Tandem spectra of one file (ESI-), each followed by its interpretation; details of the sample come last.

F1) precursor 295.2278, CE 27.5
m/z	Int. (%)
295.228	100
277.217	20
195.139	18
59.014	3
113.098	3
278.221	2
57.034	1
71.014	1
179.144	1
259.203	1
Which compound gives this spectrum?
A weak lead: FA 18:2;O, C18H32O3, [M-H]-. (p = 0.54).
Peak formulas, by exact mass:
  57.034 C3H5O-
  59.014 C2H3O2-
  71.014 C3H3O2-
  113.098 C7H13O-
  195.139 C12H19O2-
  277.217 C18H29O2- loss of H2O
  295.228 C18H31O3- precursor

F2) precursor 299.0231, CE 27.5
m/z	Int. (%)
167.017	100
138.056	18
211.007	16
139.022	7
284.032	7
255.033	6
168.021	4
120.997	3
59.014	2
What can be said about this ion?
Ion formula probably C12H11O7S-. (p = 0.54).
Peak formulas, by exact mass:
  139.022 C7H7OS-
  167.017 C8H7O2S-
  211.007 C9H7O4S- loss of C3H4O3
  255.033 C11H11O5S- loss of CO2

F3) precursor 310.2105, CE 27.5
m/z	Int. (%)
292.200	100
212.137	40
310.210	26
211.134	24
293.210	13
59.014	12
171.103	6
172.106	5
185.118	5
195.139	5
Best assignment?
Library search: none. Formula: undetermined. Losses from the precursor: H2O to 292.200. By mass alone: 171.103 C9H15O3-, 59.014 C2H3O2-.

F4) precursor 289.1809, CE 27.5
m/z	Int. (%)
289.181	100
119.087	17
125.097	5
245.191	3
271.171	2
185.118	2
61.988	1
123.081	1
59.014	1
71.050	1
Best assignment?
A weak lead: FA 18:5;O, C18H26O3, [M-H]-. (p = 0.63).
Peak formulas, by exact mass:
  59.014 C2H3O2-
  71.050 C4H7O-
  119.087 C9H11-
  123.081 C8H11O-
  125.097 C8H13O-
  185.118 C10H17O3-
  245.191 C17H25O- loss of CO2
  271.171 C18H23O2- loss of H2O
  289.181 C18H25O3- precursor

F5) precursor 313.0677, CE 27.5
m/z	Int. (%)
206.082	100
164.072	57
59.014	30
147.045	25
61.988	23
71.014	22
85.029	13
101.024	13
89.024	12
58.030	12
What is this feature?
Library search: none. Formula: undetermined. By mass alone: 101.024 C4H5O3-, 89.024 C3H5O3-, 85.029 C4H5O2-, 71.014 C3H3O2-, 59.014 C2H3O2-, 58.030 C2H4NO-.

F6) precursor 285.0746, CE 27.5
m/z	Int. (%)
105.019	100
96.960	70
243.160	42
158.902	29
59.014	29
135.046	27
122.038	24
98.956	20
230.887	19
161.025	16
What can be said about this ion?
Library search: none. Formula: undetermined. By mass alone: 105.019 C3H5O4-, 59.014 C2H3O2-.

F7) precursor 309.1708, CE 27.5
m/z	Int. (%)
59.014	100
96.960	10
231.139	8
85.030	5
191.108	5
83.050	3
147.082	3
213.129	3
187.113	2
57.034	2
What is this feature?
Likely formula C15H22O3 ([M+CH3COO]-, ion C17H25O5-). (p = 0.70).
Ranked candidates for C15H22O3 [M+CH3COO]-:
  0.17 CC(C=C=C1C(C)(C)CC(O)CC1(C)O)=CC=O
  0.83 other
Peak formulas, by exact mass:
  59.014 C2H3O2-
  85.030 C4H5O2-
  191.108 C12H15O2-
  231.139 C15H19O2- loss of C2H6O3

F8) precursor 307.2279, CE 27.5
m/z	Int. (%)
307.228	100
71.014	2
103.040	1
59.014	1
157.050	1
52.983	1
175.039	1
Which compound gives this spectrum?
Ion formula probably C19H31O3-. (p = 0.78).
Peak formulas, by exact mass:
  59.014 C2H3O2-
  71.014 C3H3O2-
  103.040 C4H7O3-
  307.228 C19H31O3- precursor

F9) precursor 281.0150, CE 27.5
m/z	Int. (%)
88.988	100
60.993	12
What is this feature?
Likely formula C8H10O11 ([M-H]-, ion C8H9O11-). (p = 0.82).
Peak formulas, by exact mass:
  60.993 CHO3-
  88.988 C2HO4-

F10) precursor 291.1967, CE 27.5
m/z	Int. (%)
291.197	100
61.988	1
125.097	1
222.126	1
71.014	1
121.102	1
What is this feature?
Ion formula C18H27O3-; adduct and structure open. (p = 0.98).
Peak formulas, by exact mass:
  71.014 C3H3O2-
  121.102 C9H13-
  125.097 C8H13O-
  222.126 C13H18O3-•
  291.197 C18H27O3- precursor

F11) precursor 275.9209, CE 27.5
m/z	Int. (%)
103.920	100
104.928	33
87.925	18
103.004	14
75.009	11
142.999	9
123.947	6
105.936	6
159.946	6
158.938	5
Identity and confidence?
Reads as inorganic or metal-containing ion. (p = 0.65).

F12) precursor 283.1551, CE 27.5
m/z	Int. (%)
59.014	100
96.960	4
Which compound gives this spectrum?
Likely formula C15H24O5 ([M-H]-, ion C15H23O5-). (p = 0.88).
Peak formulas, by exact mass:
  59.014 C2H3O2-

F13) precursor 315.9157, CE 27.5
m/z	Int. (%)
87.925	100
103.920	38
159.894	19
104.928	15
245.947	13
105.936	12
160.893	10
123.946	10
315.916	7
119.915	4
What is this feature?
Reads as inorganic or metal-containing ion. (p = 0.65).

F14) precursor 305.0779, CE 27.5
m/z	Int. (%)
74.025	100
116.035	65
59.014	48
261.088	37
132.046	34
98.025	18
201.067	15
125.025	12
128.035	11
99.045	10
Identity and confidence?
Likely formula C14H14N2O6 ([M-H]-, ion C14H13N2O6-). (p = 0.86).
Peak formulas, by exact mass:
  59.014 C2H3O2-
  74.025 C2H4NO2-
  98.025 C4H4NO2-
  99.045 C5H7O2-
  116.035 C4H6NO3-
  125.025 C6H5O3-
  128.035 C5H6NO3-
  132.046 C8H6NO-
  201.067 C11H9N2O2-
  261.088 C13H13N2O4- loss of CO2

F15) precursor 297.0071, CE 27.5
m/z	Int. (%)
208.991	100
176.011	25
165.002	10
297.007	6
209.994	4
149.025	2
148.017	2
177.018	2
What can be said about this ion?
Ion formula probably C12H9O7S-. (p = 0.85).
Ranked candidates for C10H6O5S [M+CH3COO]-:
  0.13 Folin's reagent, O=C1C=C(S(=O)(=O)O)c2ccccc2C1=O
  0.87 other
Peak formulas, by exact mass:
  165.002 C8H5O2S-
  208.991 C9H5O4S- loss of C3H4O3
  297.007 C12H9O7S- precursor

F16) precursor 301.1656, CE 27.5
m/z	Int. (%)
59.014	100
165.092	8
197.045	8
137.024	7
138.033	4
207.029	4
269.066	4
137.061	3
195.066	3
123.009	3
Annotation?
Likely formula C15H26O6 ([M-H]-, ion C15H25O6-). (p = 0.82).
Peak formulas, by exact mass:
  59.014 C2H3O2-
  137.024 C7H5O3-
  165.092 C10H13O2-

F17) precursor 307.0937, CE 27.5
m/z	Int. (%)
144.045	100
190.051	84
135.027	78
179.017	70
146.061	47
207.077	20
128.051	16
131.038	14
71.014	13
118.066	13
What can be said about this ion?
Ion formula probably C14H15N2O6-. (p = 0.75).
Peak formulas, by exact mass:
  71.014 C3H3O2-
  118.066 C8H8N-
  128.051 C9H6N-
  131.038 C8H5NO-•
  144.045 C9H6NO-
  146.061 C9H8NO-
  190.051 C10H8NO3-
  207.077 C10H11N2O3-

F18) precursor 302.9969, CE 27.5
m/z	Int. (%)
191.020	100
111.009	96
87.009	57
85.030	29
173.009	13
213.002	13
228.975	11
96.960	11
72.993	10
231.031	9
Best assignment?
Likely formula C8H7F3O9 ([M-H]-, ion C8H6F3O9-). (p = 0.74).
Ranked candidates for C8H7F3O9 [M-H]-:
  0.19 O=C(O)CC(O)(CC(=O)OOC(=O)C(F)(F)F)C(=O)O (in silico)
  0.81 other
Peak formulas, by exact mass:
  72.993 C2HO3-
  85.030 C4H5O2-
  87.009 C3H3O3-
  111.009 C5H3O3-
  173.009 C6H5O6-
  213.002 C6H4F3O5- loss of C2H2O4

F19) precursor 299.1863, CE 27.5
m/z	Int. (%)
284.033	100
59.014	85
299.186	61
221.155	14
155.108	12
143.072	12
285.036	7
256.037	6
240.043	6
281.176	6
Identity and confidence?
Likely formula C16H28O5 ([M-H]-, ion C16H27O5-). (p = 0.75).
Peak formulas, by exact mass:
  59.014 C2H3O2-
  143.072 C7H11O3-
  155.108 C9H15O2-
  221.155 C14H21O2- loss of C2H6O3
  281.176 C16H25O4- loss of H2O
  299.186 C16H27O5- precursor

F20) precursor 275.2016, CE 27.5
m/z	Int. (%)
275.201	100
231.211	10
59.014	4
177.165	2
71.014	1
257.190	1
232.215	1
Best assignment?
Ion formula C18H27O2-; adduct and structure open.

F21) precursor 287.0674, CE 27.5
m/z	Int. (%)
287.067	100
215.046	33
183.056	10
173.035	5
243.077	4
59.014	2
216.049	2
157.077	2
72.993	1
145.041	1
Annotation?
Ion formula probably C14H11N2O5-. (p = 0.77).
Peak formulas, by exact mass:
  59.014 C2H3O2-
  157.077 C10H9N2-
  173.035 C9H5N2O2-
  183.056 C11H7N2O-
  215.046 C11H7N2O3- loss of C3H4O2
  243.077 C13H11N2O3- loss of CO2
  287.067 C14H11N2O5- precursor

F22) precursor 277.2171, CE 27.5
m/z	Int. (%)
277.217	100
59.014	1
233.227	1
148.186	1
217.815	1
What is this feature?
Ion formula C18H29O2-; adduct and structure open.

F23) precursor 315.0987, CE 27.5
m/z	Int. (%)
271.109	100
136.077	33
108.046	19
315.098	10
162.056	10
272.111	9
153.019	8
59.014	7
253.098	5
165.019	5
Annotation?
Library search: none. Formula candidates: C16H15N2O5-, score 0.89. The first would be C16H16N2O5 as [M-H]-. Assuming C16H15N2O5-: assigned ions: 271.109 C15H15N2O3-, 253.098 C15H13N2O2-, 165.019 C8H5O4-, 162.056 C9H8NO2-, 153.019 C7H5O4-, 136.077 C8H10NO-, 108.046 C6H6NO-, 59.014 C2H3O2-. Losses from the precursor: CO2 to 271.109.

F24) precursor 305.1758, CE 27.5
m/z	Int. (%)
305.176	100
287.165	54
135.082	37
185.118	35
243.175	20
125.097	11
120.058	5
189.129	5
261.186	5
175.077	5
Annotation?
Tentatively CC=C1C(=O)C=CC1CCC(=O)CCCCCCCC(=O)O or a related isomer (C18H26O4, [M-H]-). Likely class: Fatty Acyls. (p = 0.56).
Ranked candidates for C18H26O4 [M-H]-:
  0.24 CC=C1C(=O)C=CC1CCC(=O)CCCCCCCC(=O)O
  0.05 CCC1=C(C=CC(O)CC=CCCCCC(=O)O)C(=O)CC1
  0.71 other
Peak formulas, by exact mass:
  125.097 C8H13O-
  135.082 C9H11O-
  175.077 C11H11O2-
  185.118 C10H17O3-
  189.129 C13H17O-
  243.175 C17H23O- loss of CH2O3
  261.186 C17H25O2- loss of CO2
  287.165 C18H23O3- loss of H2O
  305.176 C18H25O4- precursor

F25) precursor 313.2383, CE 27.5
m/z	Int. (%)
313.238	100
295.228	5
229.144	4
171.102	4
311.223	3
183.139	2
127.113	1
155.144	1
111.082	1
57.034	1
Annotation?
A weak lead: FA 18:1;O2, C18H34O4, [M-H]-. (p = 0.68).
Peak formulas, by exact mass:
  57.034 C3H5O-
  111.082 C7H11O-
  127.113 C8H15O-
  155.144 C10H19O-
  171.102 C9H15O3-
  183.139 C11H19O2-
  229.144 C12H21O4- loss of C6H12
  295.228 C18H31O3- loss of H2O
  313.238 C18H33O4- precursor

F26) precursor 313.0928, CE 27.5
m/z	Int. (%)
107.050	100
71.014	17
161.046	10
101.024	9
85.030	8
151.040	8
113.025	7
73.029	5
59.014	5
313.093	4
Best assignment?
Tentatively O=C(O)Cc1ccc(OC2OC(CO)C(O)C(O)C2O)cc1 or a related isomer (C14H18O8, [M-H]-). Likely class: Organooxygen compounds. (p = 0.51).
Ranked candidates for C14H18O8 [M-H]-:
  0.26 O=C(O)Cc1ccc(OC2OC(CO)C(O)C(O)C2O)cc1
  0.74 other
Peak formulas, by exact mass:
  59.014 C2H3O2-
  71.014 C3H3O2-
  73.029 C3H5O2-
  85.030 C4H5O2-
  101.024 C4H5O3-
  107.050 C7H7O-
  113.025 C5H5O3-
  151.040 C8H7O3-
  161.046 C6H9O5-
  313.093 C14H17O8- precursor

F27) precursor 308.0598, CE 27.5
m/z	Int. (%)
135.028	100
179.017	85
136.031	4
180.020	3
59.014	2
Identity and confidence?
Likely formula C14H15NO5S ([M-H]-, ion C14H14NO5S-). Likely class: Carboxylic acids and derivatives. (p = 0.87).
Peak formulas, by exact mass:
  135.028 C8H7S-
  179.017 C9H7O2S-

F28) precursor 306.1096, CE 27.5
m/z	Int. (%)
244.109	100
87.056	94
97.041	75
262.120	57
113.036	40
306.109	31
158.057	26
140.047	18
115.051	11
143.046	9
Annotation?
Ion formula probably C14H16N3O5-. (p = 0.67).
Peak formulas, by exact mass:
  87.056 C3H7N2O-
  97.041 C4H5N2O-
  113.036 C4H5N2O2-
  115.051 C4H7N2O2-
  140.047 C5H6N3O2-
  143.046 C5H7N2O3-
  158.057 C5H8N3O3-
  244.109 C13H14N3O2- loss of CH2O3
  262.120 C13H16N3O3- loss of CO2
  306.109 C14H16N3O5- precursor

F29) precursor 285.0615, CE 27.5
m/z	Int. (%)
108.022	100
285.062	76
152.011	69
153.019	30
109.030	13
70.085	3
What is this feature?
Tentatively O=C(O)c1cc(OC2OCC(O)C(O)C2O)ccc1O or a related isomer (C12H14O8, [M-H]-). Likely class: Organooxygen compounds. (p = 0.53).
Ranked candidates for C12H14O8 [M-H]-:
  0.41 O=C(O)c1cc(OC2OCC(O)C(O)C2O)ccc1O
  0.04 2,3-dihydroxybenzoic acid, O=C(O)c1cccc(OC2OCC(O)C(O)C2O)c1O
  0.55 other
Peak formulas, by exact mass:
  108.022 C6H4O2-•
  109.030 C6H5O2-
  152.011 C7H4O4-•
  153.019 C7H5O4-
  285.062 C12H13O8- precursor

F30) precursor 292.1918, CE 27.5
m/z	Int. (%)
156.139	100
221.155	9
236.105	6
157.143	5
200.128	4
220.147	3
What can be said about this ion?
Likely Nonivamide, CCCCCCCCC(=O)NCc1ccc(O)c(OC)c1 (C17H27NO3, [M-H]-). Likely class: Phenols. (p = 0.74).
Ranked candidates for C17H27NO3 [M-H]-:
  0.74 Nonivamide, CCCCCCCCC(=O)NCc1ccc(O)c(OC)c1
  0.16 Nordihydrocapsaicin, COc1cc(CNC(=O)CCCCCC(C)C)ccc1O
  0.10 other
Peak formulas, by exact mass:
  156.139 C9H18NO- from *NC(=O)CCCCCCCC
  221.155 C14H21O2- loss of C3H5NO

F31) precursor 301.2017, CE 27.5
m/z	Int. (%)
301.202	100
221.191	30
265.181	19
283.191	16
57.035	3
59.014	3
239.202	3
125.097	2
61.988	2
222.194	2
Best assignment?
Tentatively xi-8-Hydroxyhexadecanedioic acid, O=C(O)CCCCCCCC(O)CCCCCCC(=O)O or a related isomer (C16H30O5, [M-H]-). Likely class: Fatty Acyls. (p = 0.51).
Ranked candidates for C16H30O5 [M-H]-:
  0.34 xi-8-Hydroxyhexadecanedioic acid, O=C(O)CCCCCCCC(O)CCCCCCC(=O)O
  0.08 xi-7-Hydroxyhexadecanedioic acid, O=C(O)CCCCCCCCC(O)CCCCCC(=O)O
  0.05 5-hydroxyhexadecanedioic acid, O=C(O)CCCCCCCCCCC(O)CCCC(=O)O
  0.53 other
Peak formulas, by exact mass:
  57.035 C3H5O-
  59.014 C2H3O2-
  125.097 C8H13O-
  221.191 C15H25O- loss of CH4O4
  239.202 C15H27O2- loss of CH2O3
  265.181 C16H25O3- loss of 2 H2O
  283.191 C16H27O4- loss of H2O
  301.202 C16H29O5- precursor

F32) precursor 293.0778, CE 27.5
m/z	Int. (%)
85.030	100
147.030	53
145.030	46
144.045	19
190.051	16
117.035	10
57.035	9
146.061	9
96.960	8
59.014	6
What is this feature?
Likely formula C13H14N2O6 ([M-H]-, ion C13H13N2O6-). (p = 0.82).
Peak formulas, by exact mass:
  57.035 C3H5O-
  59.014 C2H3O2-
  85.030 C4H5O2-
  117.035 C8H5O-
  144.045 C9H6NO-
  145.030 C9H5O2-
  146.061 C9H8NO-
  147.030 C5H7O5-
  190.051 C10H8NO3-

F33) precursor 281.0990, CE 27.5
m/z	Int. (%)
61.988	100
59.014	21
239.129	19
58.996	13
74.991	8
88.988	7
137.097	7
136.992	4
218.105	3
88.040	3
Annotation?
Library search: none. Formula candidates: C9H17N2O8-, score 0.57. Assuming C9H17N2O8-: fragments: 88.988 C2HO4-, 59.014 C2H3O2-.

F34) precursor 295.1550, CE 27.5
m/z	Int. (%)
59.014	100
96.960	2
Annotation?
Likely formula C16H24O5 ([M-H]-, ion C16H23O5-). (p = 0.80).
Ranked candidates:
  0.06 C=C1CCC2C(C=C(C)CCC1O)OC(=O)C2C as [M+HCOO]-
  0.04 14-acetylgliocladic acid, CC(=O)OCC1=CC(C=C(CO)C(=O)O)C(C(C)C)CC1 as [M-H]-
  0.90 other
Peak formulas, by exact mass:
  59.014 C2H3O2-

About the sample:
Species named by the depositors: Begonia cucullata
Instrument: Q Exactive
Study: Reference metabolome of Begonia cucullata, several tissues, redundant spectra removed
